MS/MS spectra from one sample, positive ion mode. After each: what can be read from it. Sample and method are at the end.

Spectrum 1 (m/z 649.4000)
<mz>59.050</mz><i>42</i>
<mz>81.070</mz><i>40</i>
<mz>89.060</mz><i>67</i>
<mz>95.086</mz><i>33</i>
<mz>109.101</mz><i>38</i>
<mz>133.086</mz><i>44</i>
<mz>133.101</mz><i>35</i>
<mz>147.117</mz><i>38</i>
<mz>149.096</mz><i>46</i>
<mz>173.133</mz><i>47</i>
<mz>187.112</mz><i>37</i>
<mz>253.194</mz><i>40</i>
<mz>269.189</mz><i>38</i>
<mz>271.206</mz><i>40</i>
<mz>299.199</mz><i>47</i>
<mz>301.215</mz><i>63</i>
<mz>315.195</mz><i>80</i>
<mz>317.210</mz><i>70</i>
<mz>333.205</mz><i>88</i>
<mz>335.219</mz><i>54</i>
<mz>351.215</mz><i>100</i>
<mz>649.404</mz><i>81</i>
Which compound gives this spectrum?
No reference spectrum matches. Candidate ion formulas, none certain: C29H61O15+ (score 0.09, explains 95%). Low-mass fragments fit 173.133 C13H17+, 147.117 C11H15+, 133.101 C10H13+, 109.101 C8H13+, 95.086 C7H11+, 89.060 C4H9O2+, 81.070 C6H9+, 59.050 C3H7O+. Often a marker: 89.060 (polyethylene glycol unit); isomers are possible. Observed at 335 s.

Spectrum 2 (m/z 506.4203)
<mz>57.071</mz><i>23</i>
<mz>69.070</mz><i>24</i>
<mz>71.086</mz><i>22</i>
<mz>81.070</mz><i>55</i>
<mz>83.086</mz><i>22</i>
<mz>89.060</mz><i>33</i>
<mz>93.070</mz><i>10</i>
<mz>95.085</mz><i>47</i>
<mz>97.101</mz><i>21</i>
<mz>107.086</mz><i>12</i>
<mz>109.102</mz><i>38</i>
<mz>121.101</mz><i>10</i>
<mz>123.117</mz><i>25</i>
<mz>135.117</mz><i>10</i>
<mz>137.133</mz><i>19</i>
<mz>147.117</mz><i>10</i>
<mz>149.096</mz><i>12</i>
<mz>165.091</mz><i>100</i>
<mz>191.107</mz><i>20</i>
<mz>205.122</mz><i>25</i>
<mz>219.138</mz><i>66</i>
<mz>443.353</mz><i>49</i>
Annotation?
Tentative composition C31H56NO4+. (p = 0.55). Observed at 348 s.
Annotated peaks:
57.071 C4H9+
69.070 C5H9+
71.086 C5H11+
81.070 C6H9+
83.086 C6H11+
93.070 C7H9+
95.085 C7H11+
97.101 C7H13+
107.086 C8H11+
109.102 C8H13+
123.117 C9H15+
135.117 C10H15+
137.133 C10H17+
147.117 C11H15+
149.096 C10H13O+
165.091 C10H13O2+
191.107 C12H15O2+
205.122 C13H17O2+
219.138 C14H19O2+
443.353 C29H47O3+

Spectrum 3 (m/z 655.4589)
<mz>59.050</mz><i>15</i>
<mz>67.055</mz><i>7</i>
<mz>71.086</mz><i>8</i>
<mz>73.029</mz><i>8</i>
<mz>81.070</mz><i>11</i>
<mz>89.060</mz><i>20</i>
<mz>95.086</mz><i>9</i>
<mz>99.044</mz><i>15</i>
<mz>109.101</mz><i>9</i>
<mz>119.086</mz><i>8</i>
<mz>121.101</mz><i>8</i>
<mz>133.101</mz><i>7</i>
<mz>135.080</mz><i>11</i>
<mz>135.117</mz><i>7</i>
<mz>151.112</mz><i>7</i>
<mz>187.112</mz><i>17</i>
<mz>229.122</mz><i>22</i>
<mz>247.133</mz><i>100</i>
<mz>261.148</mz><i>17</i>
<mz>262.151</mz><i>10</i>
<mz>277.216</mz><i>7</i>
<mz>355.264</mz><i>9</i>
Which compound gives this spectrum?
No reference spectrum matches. Candidate ion formulas, none certain: C40H63O7+ (score 0.22, explains 96%); C37H67O7S+ (score 0.17, explains 96%); C33H67O12+ (score 0.13, explains 96%). Low-mass fragments fit 135.117 C10H15+, 133.101 C10H13+, 119.086 C9H11+, 109.101 C8H13+, 95.086 C7H11+, 89.060 C4H9O2+, 81.070 C6H9+, 73.029 C3H5O2+, 71.086 C5H11+, 67.055 C5H7+, 59.050 C3H7O+. Often a marker: 89.060 (polyethylene glycol unit); isomers are possible. Observed at 326 s.

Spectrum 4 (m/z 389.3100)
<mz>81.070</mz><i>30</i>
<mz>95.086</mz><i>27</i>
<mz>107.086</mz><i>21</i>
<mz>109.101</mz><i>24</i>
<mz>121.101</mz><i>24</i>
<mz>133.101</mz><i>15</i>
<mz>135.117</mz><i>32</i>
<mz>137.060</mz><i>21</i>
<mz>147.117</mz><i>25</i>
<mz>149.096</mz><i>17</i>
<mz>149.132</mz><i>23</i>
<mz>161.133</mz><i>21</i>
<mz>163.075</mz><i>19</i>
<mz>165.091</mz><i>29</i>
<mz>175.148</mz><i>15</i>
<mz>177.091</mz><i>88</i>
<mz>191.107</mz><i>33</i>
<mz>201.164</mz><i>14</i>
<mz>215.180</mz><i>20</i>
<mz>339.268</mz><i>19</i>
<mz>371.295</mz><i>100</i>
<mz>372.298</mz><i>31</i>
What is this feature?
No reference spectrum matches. No confident formula. Low-mass fragments fit 161.133 C12H17+, 149.132 C11H17+, 147.117 C11H15+, 135.117 C10H15+, 133.101 C10H13+, 109.101 C8H13+, 107.086 C8H11+, 95.086 C7H11+, 81.070 C6H9+. Observed at 322 s.

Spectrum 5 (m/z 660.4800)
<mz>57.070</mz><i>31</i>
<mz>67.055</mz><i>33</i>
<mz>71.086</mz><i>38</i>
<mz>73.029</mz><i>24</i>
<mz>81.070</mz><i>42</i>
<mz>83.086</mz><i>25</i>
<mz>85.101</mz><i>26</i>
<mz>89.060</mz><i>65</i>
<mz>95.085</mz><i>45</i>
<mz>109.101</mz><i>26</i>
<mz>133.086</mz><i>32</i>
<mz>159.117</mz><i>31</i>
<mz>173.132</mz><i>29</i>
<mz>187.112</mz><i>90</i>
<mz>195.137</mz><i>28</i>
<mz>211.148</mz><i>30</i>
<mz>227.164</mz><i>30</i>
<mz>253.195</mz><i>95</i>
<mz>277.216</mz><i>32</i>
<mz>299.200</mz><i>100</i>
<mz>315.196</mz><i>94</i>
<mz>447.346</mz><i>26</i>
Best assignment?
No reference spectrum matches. No confident formula. Low-mass fragments fit 173.132 C13H17+, 159.117 C12H15+, 109.101 C8H13+, 95.085 C7H11+, 89.060 C4H9O2+, 85.101 C6H13+, 83.086 C6H11+, 81.070 C6H9+, 73.029 C3H5O2+, 71.086 C5H11+, 67.055 C5H7+, 57.070 C4H9+. Often a marker: 89.060 (polyethylene glycol unit); isomers are possible. Observed at 339 s.

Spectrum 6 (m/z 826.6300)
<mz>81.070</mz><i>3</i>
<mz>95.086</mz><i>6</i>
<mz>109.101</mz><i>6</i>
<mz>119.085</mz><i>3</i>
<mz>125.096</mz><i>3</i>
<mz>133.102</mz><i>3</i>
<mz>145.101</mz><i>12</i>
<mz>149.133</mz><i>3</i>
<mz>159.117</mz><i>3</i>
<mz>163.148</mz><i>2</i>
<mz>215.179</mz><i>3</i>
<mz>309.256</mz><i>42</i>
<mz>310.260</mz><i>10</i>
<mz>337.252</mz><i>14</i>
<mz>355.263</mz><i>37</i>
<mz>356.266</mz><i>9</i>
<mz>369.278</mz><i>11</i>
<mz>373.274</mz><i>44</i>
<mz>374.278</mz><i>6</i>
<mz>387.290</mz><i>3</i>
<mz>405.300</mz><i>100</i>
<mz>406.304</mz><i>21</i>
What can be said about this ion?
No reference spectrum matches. No confident formula. Low-mass fragments fit 145.101 C11H13+, 109.101 C8H13+, 95.086 C7H11+. Observed at 315 s.

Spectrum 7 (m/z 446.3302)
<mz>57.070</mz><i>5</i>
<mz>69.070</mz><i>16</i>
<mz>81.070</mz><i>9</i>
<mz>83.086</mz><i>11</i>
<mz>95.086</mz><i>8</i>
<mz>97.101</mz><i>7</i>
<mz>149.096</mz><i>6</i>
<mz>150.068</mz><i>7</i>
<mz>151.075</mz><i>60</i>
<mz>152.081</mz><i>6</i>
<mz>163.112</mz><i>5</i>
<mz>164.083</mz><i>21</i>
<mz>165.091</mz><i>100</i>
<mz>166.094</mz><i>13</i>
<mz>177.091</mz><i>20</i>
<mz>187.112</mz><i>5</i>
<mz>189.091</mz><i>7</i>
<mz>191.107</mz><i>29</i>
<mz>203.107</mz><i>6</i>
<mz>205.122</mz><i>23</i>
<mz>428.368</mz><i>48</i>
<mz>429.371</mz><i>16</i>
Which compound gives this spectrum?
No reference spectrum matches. No confident formula. Low-mass fragments fit 97.101 C7H13+, 95.086 C7H11+, 83.086 C6H11+, 81.070 C6H9+, 69.070 C5H9+, 57.070 C4H9+. Observed at 353 s.

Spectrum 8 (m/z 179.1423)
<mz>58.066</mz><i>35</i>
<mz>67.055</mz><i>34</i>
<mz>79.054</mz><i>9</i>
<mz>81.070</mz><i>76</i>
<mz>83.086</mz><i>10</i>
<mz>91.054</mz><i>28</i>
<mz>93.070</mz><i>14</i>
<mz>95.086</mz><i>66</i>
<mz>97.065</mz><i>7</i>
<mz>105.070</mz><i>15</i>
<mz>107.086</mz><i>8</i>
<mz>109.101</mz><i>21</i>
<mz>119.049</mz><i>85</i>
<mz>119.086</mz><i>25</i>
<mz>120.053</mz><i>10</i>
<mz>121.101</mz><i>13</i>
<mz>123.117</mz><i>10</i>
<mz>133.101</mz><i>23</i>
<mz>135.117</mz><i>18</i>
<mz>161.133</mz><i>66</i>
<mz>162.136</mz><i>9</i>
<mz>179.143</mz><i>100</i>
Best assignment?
Composition C12H19O+; not identified further. A better scan would help confirm this. (p = 0.97). Observed at 316 s.
Annotated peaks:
67.055 C5H7+
79.054 C6H7+
81.070 C6H9+
83.086 C6H11+
91.054 C7H7+
93.070 C7H9+
95.086 C7H11+
97.065 C6H9O+
105.070 C8H9+
107.086 C8H11+
109.101 C8H13+
119.086 C9H11+
123.117 C9H15+
133.101 C10H13+
135.117 C10H15+
161.133 C12H17+
179.143 C12H19O+ (precursor)

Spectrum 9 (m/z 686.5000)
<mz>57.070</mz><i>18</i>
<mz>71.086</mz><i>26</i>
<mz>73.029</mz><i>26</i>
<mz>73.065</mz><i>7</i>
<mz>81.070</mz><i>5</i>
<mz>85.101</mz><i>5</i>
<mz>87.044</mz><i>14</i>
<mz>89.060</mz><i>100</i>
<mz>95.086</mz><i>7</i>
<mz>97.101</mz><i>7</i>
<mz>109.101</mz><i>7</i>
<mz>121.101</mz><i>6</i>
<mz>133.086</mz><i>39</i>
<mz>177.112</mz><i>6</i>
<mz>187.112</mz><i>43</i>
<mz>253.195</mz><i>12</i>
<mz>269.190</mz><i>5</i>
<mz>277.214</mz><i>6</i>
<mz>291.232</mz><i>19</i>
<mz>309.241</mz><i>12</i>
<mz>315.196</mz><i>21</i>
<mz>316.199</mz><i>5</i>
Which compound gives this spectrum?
C34H72NO12+; most likely C34H68O12 as [M+NH4]+. No structure assigned. A better scan would help confirm this. (p = 0.75). Observed at 345 s.
Annotated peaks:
57.070 C4H9+
71.086 C5H11+
73.029 C3H5O2+
73.065 C4H9O+
81.070 C6H9+
85.101 C6H13+
87.044 C4H7O2+
89.060 C4H9O2+
95.086 C7H11+
97.101 C7H13+
109.101 C8H13+
133.086 C6H13O3+
177.112 C8H17O4+
187.112 C13H15O+
253.195 C19H25+
269.190 C19H25O+
277.214 C18H29O2+
291.232 C19H31O2+
309.241 C19H33O3+
315.196 C20H27O3+
Ranked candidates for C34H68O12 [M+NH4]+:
CCCCCCCCCCCCCOCCOCCOCCOCCOCCOCCOCCOCCOCCOCCC(=O)O 0.12
CCCCCCCCCCCCCOCCOCCOCCOCCOCCOCCOCCOCCOCCOCCOC=O (in silico) 0.09
other 0.79

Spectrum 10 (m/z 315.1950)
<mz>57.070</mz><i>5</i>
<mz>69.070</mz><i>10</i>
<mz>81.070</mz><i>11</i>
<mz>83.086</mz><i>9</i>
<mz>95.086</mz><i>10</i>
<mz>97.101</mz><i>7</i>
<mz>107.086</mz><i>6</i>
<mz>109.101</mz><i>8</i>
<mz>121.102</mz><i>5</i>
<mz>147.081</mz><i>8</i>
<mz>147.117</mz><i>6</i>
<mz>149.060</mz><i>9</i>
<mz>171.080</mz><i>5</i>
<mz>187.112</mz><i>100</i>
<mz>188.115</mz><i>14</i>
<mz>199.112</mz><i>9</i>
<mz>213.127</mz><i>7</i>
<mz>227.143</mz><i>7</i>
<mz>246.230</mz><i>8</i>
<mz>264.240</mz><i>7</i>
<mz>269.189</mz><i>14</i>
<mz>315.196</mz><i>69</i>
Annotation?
[M+H]+ of C20H26O3; probably CC(C)c1ccc2c(c1)C(=O)CC1C(C)(C(=O)O)CCCC21C or a near isomer. Likely class: Prenol lipids. (p = 0.76). Observed at 333 s.
Annotated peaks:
57.070 C4H9+
69.070 C5H9+
81.070 C6H9+
83.086 C6H11+
95.086 C7H11+
97.101 C7H13+
107.086 C8H11+
109.101 C8H13+
147.081 C10H11O+
147.117 C11H15+
149.060 C9H9O2+
171.080 C12H11O+
187.112 C13H15O+
199.112 C14H15O+
213.127 C15H17O+
227.143 C16H19O+
269.189 C19H25O+
315.196 C20H27O3+ (precursor)
Ranked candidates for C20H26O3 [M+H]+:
CC(C)c1ccc2c(c1)C(=O)CC1C(C)(C(=O)O)CCCC21C 0.48
CC(C)c1ccc2c(c1)C(=O)CC1C(C)(OC=O)CCCC21C 0.17
CC(C)c1ccc2c(c1)C(=O)CC1(C)C(C(=O)O)CCCC21C 0.07
12-Oxograndiflorenic acid, C=C1CC23CCC4C(C)(C(=O)O)CCCC4(C)C2=CC(=O)C1C3 0.05
other 0.23

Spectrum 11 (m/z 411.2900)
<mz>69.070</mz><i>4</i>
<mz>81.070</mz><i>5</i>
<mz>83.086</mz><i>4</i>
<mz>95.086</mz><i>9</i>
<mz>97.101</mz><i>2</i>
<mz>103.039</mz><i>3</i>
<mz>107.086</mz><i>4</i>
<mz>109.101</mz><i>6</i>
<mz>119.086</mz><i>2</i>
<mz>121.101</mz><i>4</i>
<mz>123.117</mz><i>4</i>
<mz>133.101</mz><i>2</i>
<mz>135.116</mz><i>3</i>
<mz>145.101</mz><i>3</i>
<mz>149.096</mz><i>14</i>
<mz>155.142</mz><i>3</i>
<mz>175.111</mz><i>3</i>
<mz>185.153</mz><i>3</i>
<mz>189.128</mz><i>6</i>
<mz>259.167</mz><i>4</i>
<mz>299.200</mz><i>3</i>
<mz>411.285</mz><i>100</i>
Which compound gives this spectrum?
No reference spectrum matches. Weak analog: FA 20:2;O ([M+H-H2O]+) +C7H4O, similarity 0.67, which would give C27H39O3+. Candidate ion formulas, none certain: C27H39O3+ (score 0.75, explains 95%). If C27H39O3+: peaks explained: 299.200 C20H27O2+, 189.128 C13H17O+, 185.153 C11H21O2+, 175.111 C12H15O+, 155.142 C10H19O+, 149.096 C10H13O+, 145.101 C11H13+, 135.116 C10H15+, 133.101 C10H13+, 123.117 C9H15+, 119.086 C9H11+, 109.101 C8H13+, 107.086 C8H11+, 103.039 C4H7O3+, 97.101 C7H13+, 95.086 C7H11+, 83.086 C6H11+, 81.070 C6H9+, 69.070 C5H9+. Observed at 332 s.

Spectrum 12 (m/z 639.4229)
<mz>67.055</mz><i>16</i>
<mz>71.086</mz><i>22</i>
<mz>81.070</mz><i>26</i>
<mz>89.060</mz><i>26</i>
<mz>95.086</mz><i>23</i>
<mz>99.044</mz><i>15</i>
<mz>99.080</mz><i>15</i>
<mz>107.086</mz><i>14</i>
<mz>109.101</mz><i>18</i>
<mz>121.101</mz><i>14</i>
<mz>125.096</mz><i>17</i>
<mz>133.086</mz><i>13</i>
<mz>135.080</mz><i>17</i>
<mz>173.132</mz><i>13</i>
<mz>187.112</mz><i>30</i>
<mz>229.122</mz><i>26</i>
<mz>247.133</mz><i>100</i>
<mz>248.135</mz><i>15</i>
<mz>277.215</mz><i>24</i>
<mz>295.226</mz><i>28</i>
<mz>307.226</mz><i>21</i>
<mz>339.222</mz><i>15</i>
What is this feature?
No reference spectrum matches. No confident formula. Low-mass fragments fit 109.101 C8H13+, 107.086 C8H11+, 95.086 C7H11+, 89.060 C4H9O2+, 81.070 C6H9+, 71.086 C5H11+, 67.055 C5H7+. Often a marker: 89.060 (polyethylene glycol unit); isomers are possible. Observed at 323 s.

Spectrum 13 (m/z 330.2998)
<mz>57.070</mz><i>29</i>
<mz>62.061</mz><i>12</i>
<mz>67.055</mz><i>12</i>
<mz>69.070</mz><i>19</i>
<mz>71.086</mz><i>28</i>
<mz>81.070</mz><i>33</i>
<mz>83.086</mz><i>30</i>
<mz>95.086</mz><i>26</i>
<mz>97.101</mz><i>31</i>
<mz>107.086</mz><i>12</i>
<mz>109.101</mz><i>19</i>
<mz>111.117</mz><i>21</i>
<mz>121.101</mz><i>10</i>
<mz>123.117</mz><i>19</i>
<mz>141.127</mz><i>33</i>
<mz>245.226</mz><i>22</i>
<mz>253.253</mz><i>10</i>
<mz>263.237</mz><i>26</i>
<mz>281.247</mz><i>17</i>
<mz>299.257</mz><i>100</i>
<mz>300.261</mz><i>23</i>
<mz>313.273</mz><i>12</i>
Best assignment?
C19H40NO3+; most likely C19H36O3 as [M+NH4]+. No structure assigned. (p = 0.88). Observed at 343 s.
Annotated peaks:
57.070 C4H9+
67.055 C5H7+
69.070 C5H9+
71.086 C5H11+
81.070 C6H9+
83.086 C6H11+
95.086 C7H11+
97.101 C7H13+
107.086 C8H11+
109.101 C8H13+
111.117 C8H15+
123.117 C9H15+
141.127 C9H17O+
245.226 C18H29+
253.253 C17H33O+
263.237 C18H31O+
281.247 C18H33O2+
299.257 C18H35O3+
313.273 C19H37O3+

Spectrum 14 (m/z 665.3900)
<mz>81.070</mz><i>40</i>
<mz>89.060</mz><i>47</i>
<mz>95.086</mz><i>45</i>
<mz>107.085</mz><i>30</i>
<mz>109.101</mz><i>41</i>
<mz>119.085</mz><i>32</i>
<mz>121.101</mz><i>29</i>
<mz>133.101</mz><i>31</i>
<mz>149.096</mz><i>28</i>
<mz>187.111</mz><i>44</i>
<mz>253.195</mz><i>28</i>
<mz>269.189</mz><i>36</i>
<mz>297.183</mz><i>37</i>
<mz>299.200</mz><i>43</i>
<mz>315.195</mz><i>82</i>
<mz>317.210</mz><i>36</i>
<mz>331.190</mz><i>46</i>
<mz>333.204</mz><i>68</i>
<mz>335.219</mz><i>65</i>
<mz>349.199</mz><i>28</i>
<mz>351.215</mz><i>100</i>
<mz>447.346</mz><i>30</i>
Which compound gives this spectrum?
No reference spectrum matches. Candidate ion formulas, none certain: C36H57O11+ (score 0.42, explains 94%). Low-mass fragments fit 133.101 C10H13+, 119.085 C9H11+, 109.101 C8H13+, 107.085 C8H11+, 95.086 C7H11+, 89.060 C4H9O2+, 81.070 C6H9+. Often a marker: 89.060 (polyethylene glycol unit); isomers are possible. Observed at 309 s.

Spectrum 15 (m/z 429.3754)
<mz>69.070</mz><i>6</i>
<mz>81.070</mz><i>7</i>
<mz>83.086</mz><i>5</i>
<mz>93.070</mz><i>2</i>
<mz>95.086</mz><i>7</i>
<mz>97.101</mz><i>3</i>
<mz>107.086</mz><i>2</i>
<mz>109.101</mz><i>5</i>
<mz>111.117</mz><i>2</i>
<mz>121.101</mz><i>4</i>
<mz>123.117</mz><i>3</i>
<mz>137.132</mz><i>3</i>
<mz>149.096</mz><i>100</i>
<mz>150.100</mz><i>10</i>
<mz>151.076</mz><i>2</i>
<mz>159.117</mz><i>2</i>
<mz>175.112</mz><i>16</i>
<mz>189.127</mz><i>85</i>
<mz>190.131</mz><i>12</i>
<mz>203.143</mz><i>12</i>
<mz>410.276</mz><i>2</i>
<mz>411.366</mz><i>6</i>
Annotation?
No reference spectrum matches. Candidate ion formulas, none certain: C29H49O2+ (score 0.50, explains 85%). If C29H49O2+: fragment formulas: 203.143 C14H19O+, 189.127 C13H17O+, 175.112 C12H15O+, 149.096 C10H13O+, 109.101 C8H13+, 95.086 C7H11+, 83.086 C6H11+, 81.070 C6H9+, 69.070 C5H9+. Observed at 310 s.

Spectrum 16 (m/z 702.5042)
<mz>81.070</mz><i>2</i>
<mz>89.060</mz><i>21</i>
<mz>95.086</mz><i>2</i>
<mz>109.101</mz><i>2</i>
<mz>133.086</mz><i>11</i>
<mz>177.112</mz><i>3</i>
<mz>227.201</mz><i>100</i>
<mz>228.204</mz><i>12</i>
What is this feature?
[M+NH4]+ of C34H68O13; probably CCCCCCCCCCCC(=O)OCCOCCOCCOCCOCCOCCOCCOCCOCCOCCOCCO or a near isomer. Likely class: Fatty Acyls. (p = 0.74). Observed at 320 s.
Annotated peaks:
89.060 C4H9O2+
133.086 C6H13O3+
227.201 C14H27O2+
Ranked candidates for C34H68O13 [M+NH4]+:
CCCCCCCCCCCC(=O)OCCOCCOCCOCCOCCOCCOCCOCCOCCOCCOCCO 0.74
other 0.26

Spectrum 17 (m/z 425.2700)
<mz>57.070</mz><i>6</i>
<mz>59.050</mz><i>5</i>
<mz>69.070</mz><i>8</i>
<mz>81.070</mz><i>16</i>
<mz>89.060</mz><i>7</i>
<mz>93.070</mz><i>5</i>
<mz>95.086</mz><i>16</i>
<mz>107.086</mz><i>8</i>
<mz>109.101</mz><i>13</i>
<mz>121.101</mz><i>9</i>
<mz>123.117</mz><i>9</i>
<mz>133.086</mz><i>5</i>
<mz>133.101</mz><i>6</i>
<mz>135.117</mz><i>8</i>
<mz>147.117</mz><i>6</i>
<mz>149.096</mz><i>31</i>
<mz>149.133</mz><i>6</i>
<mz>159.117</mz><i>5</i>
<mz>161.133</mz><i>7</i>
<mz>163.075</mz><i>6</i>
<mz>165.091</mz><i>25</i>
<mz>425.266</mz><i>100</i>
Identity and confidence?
Tentative composition C27H37O4+. A better scan would help confirm this. (p = 0.74). Observed at 318 s.
Annotated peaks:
57.070 C4H9+
59.050 C3H7O+
69.070 C5H9+
81.070 C6H9+
93.070 C7H9+
95.086 C7H11+
107.086 C8H11+
109.101 C8H13+
123.117 C9H15+
133.101 C10H13+
135.117 C10H15+
147.117 C11H15+
149.096 C10H13O+
149.133 C11H17+
159.117 C12H15+
161.133 C12H17+
163.075 C10H11O2+
165.091 C10H13O2+
425.266 C27H37O4+ (precursor)

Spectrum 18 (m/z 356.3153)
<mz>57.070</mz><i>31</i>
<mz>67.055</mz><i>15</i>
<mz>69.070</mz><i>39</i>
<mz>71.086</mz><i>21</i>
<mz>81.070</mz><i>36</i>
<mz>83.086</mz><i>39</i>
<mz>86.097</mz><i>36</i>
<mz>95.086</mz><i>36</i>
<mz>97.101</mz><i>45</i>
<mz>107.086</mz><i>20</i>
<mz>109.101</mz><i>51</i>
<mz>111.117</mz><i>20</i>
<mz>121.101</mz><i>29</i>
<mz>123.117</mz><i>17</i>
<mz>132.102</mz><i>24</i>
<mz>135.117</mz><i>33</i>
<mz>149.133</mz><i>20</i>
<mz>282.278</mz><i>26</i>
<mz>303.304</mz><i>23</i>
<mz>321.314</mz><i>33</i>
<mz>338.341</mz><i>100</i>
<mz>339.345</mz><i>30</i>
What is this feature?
C21H42NO3+; most likely C21H41NO3 as [M+H]+. No structure assigned. (p = 0.97). Observed at 338 s.
Annotated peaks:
57.070 C4H9+
67.055 C5H7+
69.070 C5H9+
71.086 C5H11+
81.070 C6H9+
83.086 C6H11+
86.097 C5H12N+
95.086 C7H11+
97.101 C7H13+
107.086 C8H11+
109.101 C8H13+
111.117 C8H15+
123.117 C9H15+
132.102 C6H14NO2+
135.117 C10H15+
149.133 C11H17+
282.278 C18H36NO+

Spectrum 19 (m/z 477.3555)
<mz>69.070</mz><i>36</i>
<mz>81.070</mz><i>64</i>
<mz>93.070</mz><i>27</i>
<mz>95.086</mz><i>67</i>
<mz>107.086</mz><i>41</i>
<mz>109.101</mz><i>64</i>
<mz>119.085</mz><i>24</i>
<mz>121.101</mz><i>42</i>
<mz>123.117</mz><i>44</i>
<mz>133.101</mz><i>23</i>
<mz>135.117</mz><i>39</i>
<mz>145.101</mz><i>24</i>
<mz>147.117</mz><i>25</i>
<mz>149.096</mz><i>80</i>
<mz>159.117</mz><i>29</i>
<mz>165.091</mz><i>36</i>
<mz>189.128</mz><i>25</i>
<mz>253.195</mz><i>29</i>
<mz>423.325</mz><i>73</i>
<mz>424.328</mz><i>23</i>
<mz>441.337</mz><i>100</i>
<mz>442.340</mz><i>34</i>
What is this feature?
Tentative composition C29H49O5+. This ion alone may not settle the call. (p = 0.71). Observed at 307 s.
Annotated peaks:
69.070 C5H9+
81.070 C6H9+
93.070 C7H9+
95.086 C7H11+
107.086 C8H11+
109.101 C8H13+
119.085 C9H11+
123.117 C9H15+
133.101 C10H13+
135.117 C10H15+
145.101 C11H13+
147.117 C11H15+
149.096 C10H13O+
159.117 C12H15+
165.091 C10H13O2+
189.128 C13H17O+
253.195 C19H25+
423.325 C29H43O2+
441.337 C29H45O3+

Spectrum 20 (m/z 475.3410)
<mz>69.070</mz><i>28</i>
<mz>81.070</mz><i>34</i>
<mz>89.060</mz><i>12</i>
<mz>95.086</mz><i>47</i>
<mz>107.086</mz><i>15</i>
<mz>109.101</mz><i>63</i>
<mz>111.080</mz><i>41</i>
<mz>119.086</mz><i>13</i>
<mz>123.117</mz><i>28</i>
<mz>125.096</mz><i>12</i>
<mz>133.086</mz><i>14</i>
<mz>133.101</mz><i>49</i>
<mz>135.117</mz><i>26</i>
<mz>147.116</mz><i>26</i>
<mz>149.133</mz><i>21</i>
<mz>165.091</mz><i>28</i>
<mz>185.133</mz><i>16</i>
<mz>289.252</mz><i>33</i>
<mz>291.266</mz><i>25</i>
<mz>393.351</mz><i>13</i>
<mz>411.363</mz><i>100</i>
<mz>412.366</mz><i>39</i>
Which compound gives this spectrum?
Tentative composition C29H47O5+. This ion alone may not settle the call. (p = 0.63). Observed at 361 s.
Annotated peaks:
69.070 C5H9+
81.070 C6H9+
95.086 C7H11+
107.086 C8H11+
109.101 C8H13+
111.080 C7H11O+
119.086 C9H11+
123.117 C9H15+
125.096 C8H13O+
133.101 C10H13+
135.117 C10H15+
147.116 C11H15+
149.133 C11H17+
165.091 C10H13O2+
185.133 C14H17+
289.252 C20H33O+

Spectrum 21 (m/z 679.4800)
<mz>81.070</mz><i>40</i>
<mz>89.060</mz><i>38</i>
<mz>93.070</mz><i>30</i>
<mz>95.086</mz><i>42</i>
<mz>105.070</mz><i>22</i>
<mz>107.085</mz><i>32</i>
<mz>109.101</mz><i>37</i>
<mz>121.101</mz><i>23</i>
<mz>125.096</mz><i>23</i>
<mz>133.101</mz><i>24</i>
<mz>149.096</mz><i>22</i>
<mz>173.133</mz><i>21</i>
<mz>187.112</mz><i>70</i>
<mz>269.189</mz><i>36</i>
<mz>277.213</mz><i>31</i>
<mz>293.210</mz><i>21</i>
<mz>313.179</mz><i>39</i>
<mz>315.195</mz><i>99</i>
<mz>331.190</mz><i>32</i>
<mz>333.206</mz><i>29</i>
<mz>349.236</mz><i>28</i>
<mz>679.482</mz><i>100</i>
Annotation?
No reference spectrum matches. Candidate ion formulas, none certain: C39H67O9+ (score 0.18, explains 95%). Low-mass fragments fit 173.133 C13H17+, 133.101 C10H13+, 109.101 C8H13+, 107.085 C8H11+, 105.070 C8H9+, 95.086 C7H11+, 93.070 C7H9+, 89.060 C4H9O2+, 81.070 C6H9+. Often a marker: 89.060 (polyethylene glycol unit); isomers are possible. Observed at 319 s.

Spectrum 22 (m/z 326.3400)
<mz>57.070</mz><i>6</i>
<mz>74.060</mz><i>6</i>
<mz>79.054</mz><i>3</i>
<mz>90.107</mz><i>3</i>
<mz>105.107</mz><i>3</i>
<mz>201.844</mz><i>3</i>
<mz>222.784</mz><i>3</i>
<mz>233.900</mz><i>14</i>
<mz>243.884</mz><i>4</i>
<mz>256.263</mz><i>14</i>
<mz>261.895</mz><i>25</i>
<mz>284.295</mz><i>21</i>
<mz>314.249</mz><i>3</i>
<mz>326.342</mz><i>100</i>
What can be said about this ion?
Composition C21H44NO+; not identified further. Observed at 361 s.

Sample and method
Source: Rattus norvegicus
Acquired on: Q Exactive
Material: feces
Title: ONR RatStudy
